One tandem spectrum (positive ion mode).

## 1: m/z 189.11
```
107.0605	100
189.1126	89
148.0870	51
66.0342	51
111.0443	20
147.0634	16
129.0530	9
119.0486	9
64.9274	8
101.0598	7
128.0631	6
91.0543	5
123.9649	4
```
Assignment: By mass alone: 107.0605 C6H7N2+, 66.0342 C4H4N+. Elutes at 4.2 min.

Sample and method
Organism or sample type: Homo sapiens
MS platform: Q Exactive
Run details: material: urine; extract: chloroform/methanol/water (1:3:1); clinical group: resistant hypertension patients; smoking: NonSmoker; method: pHILIC, Q Exactive, positive mode MS/MS
Study: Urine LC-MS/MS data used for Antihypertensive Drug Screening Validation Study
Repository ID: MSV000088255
